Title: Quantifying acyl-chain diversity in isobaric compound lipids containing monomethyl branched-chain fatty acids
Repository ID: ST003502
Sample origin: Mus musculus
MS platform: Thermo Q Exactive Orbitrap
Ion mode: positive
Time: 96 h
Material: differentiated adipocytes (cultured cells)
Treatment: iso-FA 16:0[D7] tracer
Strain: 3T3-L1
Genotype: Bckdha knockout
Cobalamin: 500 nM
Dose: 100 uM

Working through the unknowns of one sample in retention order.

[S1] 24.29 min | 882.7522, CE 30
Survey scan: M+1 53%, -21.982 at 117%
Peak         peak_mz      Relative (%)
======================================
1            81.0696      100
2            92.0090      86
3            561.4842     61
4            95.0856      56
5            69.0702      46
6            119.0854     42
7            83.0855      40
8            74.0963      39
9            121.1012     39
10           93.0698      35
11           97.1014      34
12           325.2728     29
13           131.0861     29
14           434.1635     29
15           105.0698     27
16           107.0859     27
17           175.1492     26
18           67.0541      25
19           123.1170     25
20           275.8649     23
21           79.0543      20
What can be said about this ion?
Best ion formula, uncertain: C56H100NO6+. (p = 0.71).
Fragment ions: 67.0541 C5H7+; 69.0702 C5H9+; 79.0543 C6H7+; 81.0696 C6H9+; 83.0855 C6H11+; 93.0698 C7H9+; 95.0856 C7H11+; 97.1014 C7H13+; 105.0698 C8H9+; 107.0859 C8H11+; 119.0854 C9H11+; 121.1012 C9H13+; 123.1170 C9H15+; 131.0861 C10H11+; 325.2728 C20H37O3+

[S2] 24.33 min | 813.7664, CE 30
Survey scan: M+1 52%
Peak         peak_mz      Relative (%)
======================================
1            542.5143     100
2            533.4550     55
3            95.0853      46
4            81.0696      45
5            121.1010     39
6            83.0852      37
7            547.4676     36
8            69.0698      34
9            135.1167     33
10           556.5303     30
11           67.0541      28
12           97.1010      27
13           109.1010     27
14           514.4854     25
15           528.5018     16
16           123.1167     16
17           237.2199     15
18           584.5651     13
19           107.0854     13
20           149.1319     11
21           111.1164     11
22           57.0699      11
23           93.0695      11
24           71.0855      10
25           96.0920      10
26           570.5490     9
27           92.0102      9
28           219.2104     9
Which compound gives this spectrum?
Low-mass fragments fit 149.1319 C11H17+, 135.1167 C10H15+, 123.1167 C9H15+, 121.1010 C9H13+, 111.1164 C8H15+, 109.1010 C8H13+, 107.0854 C8H11+, 97.1010 C7H13+, 95.0853 C7H11+, 93.0695 C7H9+, 83.0852 C6H11+, 81.0696 C6H9+, 71.0855 C5H11+, 69.0698 C5H9+, 67.0541 C5H7+, 57.0699 C4H9+. No confident formula. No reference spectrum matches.

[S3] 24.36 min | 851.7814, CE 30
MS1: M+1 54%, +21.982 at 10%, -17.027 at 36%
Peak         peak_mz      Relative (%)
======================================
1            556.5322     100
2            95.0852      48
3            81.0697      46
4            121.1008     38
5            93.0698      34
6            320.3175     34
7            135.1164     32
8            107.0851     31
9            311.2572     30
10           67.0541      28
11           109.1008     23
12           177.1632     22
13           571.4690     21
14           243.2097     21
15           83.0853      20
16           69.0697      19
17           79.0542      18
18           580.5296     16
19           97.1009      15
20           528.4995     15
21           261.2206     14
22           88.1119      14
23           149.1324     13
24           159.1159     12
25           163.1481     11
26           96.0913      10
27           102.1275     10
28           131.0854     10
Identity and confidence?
Low-mass fragments fit 163.1481 C12H19+, 159.1159 C12H15+, 149.1324 C11H17+, 135.1164 C10H15+, 131.0854 C10H11+, 121.1008 C9H13+, 109.1008 C8H13+, 107.0851 C8H11+, 102.1275 C6H16N+, 97.1009 C7H13+, 95.0852 C7H11+, 93.0698 C7H9+, 88.1119 C5H14N+, 83.0853 C6H11+, 81.0697 C6H9+, 79.0542 C6H7+, 69.0697 C5H9+, 67.0541 C5H7+. No confident formula. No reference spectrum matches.

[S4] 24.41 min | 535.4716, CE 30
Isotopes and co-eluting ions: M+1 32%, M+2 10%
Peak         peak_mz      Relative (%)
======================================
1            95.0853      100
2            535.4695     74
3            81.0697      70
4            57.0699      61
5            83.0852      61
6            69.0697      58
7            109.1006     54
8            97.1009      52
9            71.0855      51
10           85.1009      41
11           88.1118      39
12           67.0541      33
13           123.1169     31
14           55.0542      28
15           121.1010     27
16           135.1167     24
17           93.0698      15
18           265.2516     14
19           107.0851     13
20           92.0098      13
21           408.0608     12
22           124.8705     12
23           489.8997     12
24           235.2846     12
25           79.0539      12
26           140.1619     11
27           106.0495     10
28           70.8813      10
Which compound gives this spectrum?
Likely formula C34H64O5 ([M+H-H2O]+, ion C34H63O4+). Class: Glycerolipids. (p = 0.79).
Fragment ions: 55.0542 C4H7+; 57.0699 C4H9+; 67.0541 C5H7+; 69.0697 C5H9+; 71.0855 C5H11+; 79.0539 C6H7+; 81.0697 C6H9+; 83.0852 C6H11+; 85.1009 C6H13+; 93.0698 C7H9+; 95.0853 C7H11+; 97.1009 C7H13+; 107.0851 C8H11+; 109.1006 C8H13+; 121.1010 C9H13+; 123.1169 C9H15+; 135.1167 C10H15+; 265.2516 C18H33O+; 535.4695 precursor

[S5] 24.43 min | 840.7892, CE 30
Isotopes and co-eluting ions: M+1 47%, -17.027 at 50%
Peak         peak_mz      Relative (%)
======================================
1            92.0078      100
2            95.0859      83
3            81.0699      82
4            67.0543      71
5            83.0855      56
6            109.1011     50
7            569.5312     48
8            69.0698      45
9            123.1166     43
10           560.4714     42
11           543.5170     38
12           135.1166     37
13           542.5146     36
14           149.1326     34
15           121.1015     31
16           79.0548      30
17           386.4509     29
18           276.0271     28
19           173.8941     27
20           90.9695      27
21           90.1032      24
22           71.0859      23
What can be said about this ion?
Low-mass fragments fit 149.1326 C11H17+, 135.1166 C10H15+, 123.1166 C9H15+, 109.1011 C8H13+, 83.0855 C6H11+, 81.0699 C6H9+, 69.0698 C5H9+, 67.0543 C5H7+. No confident formula. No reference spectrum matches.

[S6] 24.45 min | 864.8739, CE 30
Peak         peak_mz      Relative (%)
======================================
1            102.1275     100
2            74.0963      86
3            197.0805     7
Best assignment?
Low-mass fragments fit 102.1275 C6H16N+, 74.0963 C4H12N+. No confident formula. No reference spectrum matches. The spectrum may be mixed.

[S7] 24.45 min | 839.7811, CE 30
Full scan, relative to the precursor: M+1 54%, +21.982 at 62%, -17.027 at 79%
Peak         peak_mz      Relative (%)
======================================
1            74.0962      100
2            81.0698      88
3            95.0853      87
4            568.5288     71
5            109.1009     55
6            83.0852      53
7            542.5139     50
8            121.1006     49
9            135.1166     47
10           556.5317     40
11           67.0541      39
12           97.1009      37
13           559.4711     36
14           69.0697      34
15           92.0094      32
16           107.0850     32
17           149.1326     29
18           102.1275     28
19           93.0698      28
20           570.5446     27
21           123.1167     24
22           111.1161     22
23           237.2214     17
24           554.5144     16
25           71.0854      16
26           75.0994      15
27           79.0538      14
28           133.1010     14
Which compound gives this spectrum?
Low-mass fragments fit 149.1326 C11H17+, 135.1166 C10H15+, 133.1010 C10H13+, 123.1167 C9H15+, 121.1006 C9H13+, 111.1161 C8H15+, 109.1009 C8H13+, 107.0850 C8H11+, 102.1275 C6H16N+, 97.1009 C7H13+, 95.0853 C7H11+, 93.0698 C7H9+, 83.0852 C6H11+, 81.0698 C6H9+, 79.0538 C6H7+, 74.0962 C4H12N+, 71.0854 C5H11+, 69.0697 C5H9+, 67.0541 C5H7+. No confident formula. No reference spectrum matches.

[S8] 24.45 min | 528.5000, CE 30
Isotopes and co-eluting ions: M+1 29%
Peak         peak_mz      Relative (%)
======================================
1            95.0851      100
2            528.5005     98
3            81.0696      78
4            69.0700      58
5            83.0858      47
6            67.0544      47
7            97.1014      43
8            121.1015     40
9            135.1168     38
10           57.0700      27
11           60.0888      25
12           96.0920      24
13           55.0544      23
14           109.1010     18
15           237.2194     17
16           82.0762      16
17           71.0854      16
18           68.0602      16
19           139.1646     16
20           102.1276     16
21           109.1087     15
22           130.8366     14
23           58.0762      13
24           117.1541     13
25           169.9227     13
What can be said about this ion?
Low-mass fragments fit 135.1168 C10H15+, 109.1010 C8H13+, 102.1276 C6H16N+, 97.1014 C7H13+, 95.0851 C7H11+, 83.0858 C6H11+, 81.0696 C6H9+, 71.0854 C5H11+, 69.0700 C5H9+, 67.0544 C5H7+, 57.0700 C4H9+, 55.0544 C4H7+. Formula candidates: C32H66NO4+, score 0.30. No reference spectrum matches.

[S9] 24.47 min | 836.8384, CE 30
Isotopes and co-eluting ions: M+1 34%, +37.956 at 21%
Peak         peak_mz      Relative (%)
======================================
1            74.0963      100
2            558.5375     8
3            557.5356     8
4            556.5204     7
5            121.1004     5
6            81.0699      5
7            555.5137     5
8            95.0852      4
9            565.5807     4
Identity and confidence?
Low-mass fragments fit 121.1004 C9H13+, 74.0963 C4H12N+. No confident formula. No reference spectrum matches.

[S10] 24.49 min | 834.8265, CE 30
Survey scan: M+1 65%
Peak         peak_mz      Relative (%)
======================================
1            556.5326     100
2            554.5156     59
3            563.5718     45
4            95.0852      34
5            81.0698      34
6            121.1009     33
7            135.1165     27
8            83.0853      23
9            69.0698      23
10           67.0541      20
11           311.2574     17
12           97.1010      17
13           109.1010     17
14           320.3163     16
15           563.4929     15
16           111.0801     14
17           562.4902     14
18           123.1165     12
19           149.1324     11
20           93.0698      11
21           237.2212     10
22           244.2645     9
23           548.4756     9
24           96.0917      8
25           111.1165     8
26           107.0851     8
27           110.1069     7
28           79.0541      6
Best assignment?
Low-mass fragments fit 149.1324 C11H17+, 135.1165 C10H15+, 123.1165 C9H15+, 121.1009 C9H13+, 111.1165 C8H15+, 111.0801 C7H11O+, 109.1010 C8H13+, 107.0851 C8H11+, 97.1010 C7H13+, 95.0852 C7H11+, 93.0698 C7H9+, 83.0853 C6H11+, 81.0698 C6H9+, 79.0541 C6H7+, 69.0698 C5H9+, 67.0541 C5H7+. No confident formula. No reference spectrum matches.

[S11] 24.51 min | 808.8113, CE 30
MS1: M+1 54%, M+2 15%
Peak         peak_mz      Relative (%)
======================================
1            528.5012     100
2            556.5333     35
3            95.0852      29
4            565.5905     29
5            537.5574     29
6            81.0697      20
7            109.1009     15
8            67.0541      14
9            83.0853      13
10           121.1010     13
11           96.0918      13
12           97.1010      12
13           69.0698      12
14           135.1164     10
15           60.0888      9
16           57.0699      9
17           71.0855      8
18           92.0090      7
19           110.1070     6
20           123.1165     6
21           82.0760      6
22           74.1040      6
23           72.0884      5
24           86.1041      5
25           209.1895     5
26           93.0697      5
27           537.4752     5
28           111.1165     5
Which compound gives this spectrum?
Low-mass fragments fit 135.1164 C10H15+, 123.1165 C9H15+, 121.1010 C9H13+, 109.1009 C8H13+, 97.1010 C7H13+, 95.0852 C7H11+, 93.0697 C7H9+, 83.0853 C6H11+, 81.0697 C6H9+, 71.0855 C5H11+, 69.0698 C5H9+, 67.0541 C5H7+, 57.0699 C4H9+. No confident formula. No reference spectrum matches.

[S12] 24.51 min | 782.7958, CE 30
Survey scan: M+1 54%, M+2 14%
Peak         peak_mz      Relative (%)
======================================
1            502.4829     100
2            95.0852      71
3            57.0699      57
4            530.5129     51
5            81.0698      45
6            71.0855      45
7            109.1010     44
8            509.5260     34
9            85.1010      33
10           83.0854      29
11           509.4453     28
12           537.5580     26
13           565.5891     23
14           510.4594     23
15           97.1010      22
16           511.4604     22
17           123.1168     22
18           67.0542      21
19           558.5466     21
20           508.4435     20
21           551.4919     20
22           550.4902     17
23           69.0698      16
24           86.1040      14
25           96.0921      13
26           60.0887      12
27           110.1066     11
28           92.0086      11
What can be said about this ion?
Low-mass fragments fit 123.1168 C9H15+, 109.1010 C8H13+, 97.1010 C7H13+, 95.0852 C7H11+, 85.1010 C6H13+, 83.0854 C6H11+, 81.0698 C6H9+, 71.0855 C5H11+, 69.0698 C5H9+, 67.0542 C5H7+, 57.0699 C4H9+. No confident formula. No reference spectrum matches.

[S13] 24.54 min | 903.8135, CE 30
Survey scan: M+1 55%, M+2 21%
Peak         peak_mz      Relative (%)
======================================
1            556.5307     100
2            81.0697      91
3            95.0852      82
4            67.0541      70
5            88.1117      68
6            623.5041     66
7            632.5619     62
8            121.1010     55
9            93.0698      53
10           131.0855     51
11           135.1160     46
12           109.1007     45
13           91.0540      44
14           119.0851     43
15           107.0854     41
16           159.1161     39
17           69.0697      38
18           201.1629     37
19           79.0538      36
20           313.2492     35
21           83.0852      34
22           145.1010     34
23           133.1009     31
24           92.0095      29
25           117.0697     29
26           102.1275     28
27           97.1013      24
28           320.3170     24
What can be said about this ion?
Low-mass fragments fit 159.1161 C12H15+, 145.1010 C11H13+, 135.1160 C10H15+, 133.1009 C10H13+, 131.0855 C10H11+, 121.1010 C9H13+, 119.0851 C9H11+, 117.0697 C9H9+, 109.1007 C8H13+, 107.0854 C8H11+, 102.1275 C6H16N+, 97.1013 C7H13+, 95.0852 C7H11+, 93.0698 C7H9+, 91.0540 C7H7+, 88.1117 C5H14N+, 83.0852 C6H11+, 81.0697 C6H9+, 79.0538 C6H7+, 69.0697 C5H9+, 67.0541 C5H7+. Possible markers: 91.0540 (benzyl or tropylium). No confident formula. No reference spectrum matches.

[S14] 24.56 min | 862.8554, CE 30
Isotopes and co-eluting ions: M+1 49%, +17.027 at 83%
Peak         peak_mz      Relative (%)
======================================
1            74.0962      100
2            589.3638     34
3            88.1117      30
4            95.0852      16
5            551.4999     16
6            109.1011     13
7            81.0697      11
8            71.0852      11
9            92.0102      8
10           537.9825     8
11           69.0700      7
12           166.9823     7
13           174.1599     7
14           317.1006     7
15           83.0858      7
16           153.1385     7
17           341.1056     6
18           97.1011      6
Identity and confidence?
Low-mass fragments fit 174.1599 C8H20N3O+, 153.1385 C9H17N2+, 109.1011 C8H13+, 97.1011 C7H13+, 95.0852 C7H11+, 88.1117 C5H14N+, 83.0858 C6H11+, 81.0697 C6H9+, 74.0962 C4H12N+, 71.0852 C5H11+, 69.0700 C5H9+. No confident formula. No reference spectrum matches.

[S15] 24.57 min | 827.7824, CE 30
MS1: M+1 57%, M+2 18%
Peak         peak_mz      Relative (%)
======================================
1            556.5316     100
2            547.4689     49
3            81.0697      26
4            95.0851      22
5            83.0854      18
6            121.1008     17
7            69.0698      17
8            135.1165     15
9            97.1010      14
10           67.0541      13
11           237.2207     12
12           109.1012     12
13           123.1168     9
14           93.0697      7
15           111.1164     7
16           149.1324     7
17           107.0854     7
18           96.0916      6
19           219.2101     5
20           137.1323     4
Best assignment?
Low-mass fragments fit 149.1324 C11H17+, 135.1165 C10H15+, 123.1168 C9H15+, 121.1008 C9H13+, 111.1164 C8H15+, 109.1012 C8H13+, 107.0854 C8H11+, 97.1010 C7H13+, 95.0851 C7H11+, 93.0697 C7H9+, 83.0854 C6H11+, 81.0697 C6H9+, 69.0698 C5H9+, 67.0541 C5H7+. No confident formula. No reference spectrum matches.

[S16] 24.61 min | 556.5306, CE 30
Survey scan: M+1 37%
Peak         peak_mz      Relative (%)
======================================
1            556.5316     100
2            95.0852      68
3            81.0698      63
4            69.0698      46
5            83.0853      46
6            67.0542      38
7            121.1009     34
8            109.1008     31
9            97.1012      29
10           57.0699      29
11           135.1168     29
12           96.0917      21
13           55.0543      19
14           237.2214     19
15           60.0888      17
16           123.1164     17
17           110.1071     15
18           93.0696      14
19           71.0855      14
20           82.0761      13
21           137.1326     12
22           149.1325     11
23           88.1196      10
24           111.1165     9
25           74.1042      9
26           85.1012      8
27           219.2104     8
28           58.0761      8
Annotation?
Best ion formula, uncertain: C34H70NO4+. (p = 0.56).
Fragment ions: 55.0543 C4H7+; 57.0699 C4H9+; 67.0542 C5H7+; 69.0698 C5H9+; 71.0855 C5H11+; 81.0698 C6H9+; 83.0853 C6H11+; 85.1012 C6H13+; 93.0696 C7H9+; 95.0852 C7H11+; 97.1012 C7H13+; 109.1008 C8H13+; 111.1165 C8H15+; 121.1009 C9H13+; 123.1164 C9H15+; 135.1168 C10H15+; 137.1326 C10H17+; 149.1325 C11H17+; 219.2104 C16H27+; 237.2214 C16H29O+; 556.5316 precursor

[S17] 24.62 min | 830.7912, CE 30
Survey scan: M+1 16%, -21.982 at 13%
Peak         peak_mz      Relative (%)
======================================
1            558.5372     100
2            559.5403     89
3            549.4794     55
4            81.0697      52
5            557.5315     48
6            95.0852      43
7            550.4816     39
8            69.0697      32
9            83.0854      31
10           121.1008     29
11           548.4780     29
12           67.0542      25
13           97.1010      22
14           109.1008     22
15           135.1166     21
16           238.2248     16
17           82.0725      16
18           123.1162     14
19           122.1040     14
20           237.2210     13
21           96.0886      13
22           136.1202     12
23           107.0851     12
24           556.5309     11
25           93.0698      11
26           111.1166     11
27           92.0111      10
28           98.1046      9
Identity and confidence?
Low-mass fragments fit 135.1166 C10H15+, 123.1162 C9H15+, 121.1008 C9H13+, 111.1166 C8H15+, 109.1008 C8H13+, 107.0851 C8H11+, 97.1010 C7H13+, 95.0852 C7H11+, 93.0698 C7H9+, 83.0854 C6H11+, 81.0697 C6H9+, 69.0697 C5H9+, 67.0542 C5H7+. No confident formula. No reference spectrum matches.

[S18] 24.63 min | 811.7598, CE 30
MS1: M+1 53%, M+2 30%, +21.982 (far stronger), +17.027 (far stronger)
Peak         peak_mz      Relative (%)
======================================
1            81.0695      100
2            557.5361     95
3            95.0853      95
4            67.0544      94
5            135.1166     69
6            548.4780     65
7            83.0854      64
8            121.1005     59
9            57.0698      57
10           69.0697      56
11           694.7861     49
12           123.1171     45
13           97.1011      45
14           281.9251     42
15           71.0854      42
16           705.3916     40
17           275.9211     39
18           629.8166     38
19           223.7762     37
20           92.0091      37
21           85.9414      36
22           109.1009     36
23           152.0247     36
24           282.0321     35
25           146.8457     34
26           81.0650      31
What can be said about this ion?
Best ion formula, uncertain: C50H100NO6+. What was isolated is the M+1 isotope of that ion. (p = 0.73)

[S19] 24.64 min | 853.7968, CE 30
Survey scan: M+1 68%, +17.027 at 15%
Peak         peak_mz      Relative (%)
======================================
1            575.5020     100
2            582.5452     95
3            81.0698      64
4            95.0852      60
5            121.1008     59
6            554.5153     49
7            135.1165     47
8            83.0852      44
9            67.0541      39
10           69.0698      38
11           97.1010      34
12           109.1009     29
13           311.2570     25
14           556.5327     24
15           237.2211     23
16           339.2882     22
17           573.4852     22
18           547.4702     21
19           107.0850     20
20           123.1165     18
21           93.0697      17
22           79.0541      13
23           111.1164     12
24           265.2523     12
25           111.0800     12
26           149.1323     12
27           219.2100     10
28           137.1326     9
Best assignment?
Low-mass fragments fit 149.1323 C11H17+, 137.1326 C10H17+, 135.1165 C10H15+, 123.1165 C9H15+, 121.1008 C9H13+, 111.1164 C8H15+, 111.0800 C7H11O+, 109.1009 C8H13+, 107.0850 C8H11+, 97.1010 C7H13+, 95.0852 C7H11+, 93.0697 C7H9+, 83.0852 C6H11+, 81.0698 C6H9+, 79.0541 C6H7+, 69.0698 C5H9+, 67.0541 C5H7+. No confident formula. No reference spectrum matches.
